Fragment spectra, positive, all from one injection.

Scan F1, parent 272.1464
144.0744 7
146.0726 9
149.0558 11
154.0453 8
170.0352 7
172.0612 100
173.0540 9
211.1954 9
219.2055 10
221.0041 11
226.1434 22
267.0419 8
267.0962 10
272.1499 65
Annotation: Losses from the precursor: CH2O2 to 226.1434. No formula scored well. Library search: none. Observed at 99 s.

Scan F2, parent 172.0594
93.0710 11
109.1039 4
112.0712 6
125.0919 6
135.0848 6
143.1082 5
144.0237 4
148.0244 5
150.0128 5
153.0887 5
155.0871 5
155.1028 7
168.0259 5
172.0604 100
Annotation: Composition C7H10NO4+; not identified further. Possibly formed in the source. Observed at 147 s.

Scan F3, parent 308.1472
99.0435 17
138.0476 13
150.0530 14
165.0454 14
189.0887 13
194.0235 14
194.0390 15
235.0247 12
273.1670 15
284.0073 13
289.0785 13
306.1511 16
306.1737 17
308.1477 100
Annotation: Composition C14H23NNaO5+; not identified further. Another ion of the same compound would help confirm this. Observed at 147 s.

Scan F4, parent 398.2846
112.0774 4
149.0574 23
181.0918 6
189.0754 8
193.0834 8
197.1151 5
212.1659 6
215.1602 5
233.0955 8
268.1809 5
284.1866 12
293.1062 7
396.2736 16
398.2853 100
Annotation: Small ions: 112.0774 C6H10NO+. No formula scored well. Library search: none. Observed at 239 s.

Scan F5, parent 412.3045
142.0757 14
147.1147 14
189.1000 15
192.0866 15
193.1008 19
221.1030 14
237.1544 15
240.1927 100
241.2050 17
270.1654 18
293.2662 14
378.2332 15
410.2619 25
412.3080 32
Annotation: No formula scored well. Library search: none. Observed at 270 s.

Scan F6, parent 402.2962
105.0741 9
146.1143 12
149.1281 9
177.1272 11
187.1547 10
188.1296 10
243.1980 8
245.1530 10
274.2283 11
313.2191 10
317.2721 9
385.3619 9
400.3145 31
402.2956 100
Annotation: Composition C23H41NNaO3+; not identified further. Another ion of the same compound would help confirm this. Observed at 445 s.

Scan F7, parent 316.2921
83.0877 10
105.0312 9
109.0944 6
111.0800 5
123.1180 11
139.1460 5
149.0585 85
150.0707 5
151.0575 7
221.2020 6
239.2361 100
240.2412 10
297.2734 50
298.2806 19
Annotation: Losses from the precursor: H2O to 298.2806. No formula scored well. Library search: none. Observed at 472 s.

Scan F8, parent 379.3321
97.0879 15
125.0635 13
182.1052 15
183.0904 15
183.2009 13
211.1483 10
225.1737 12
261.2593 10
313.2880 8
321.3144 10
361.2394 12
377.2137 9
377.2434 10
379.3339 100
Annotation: Tentative formulas, best first: C23H43N2O2+ 0.12. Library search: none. Observed at 549 s.

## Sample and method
Species: Homo sapiens
Instrument: maXis
Study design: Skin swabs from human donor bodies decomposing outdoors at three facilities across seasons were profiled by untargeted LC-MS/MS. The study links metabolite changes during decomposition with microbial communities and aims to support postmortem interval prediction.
Sample: method: reverse phase C18, positive ESI, maXis II; material: skin swab; clinical group: deceased; treatment: decomposition of donor body outdoors; extract: 80% methanol
Study: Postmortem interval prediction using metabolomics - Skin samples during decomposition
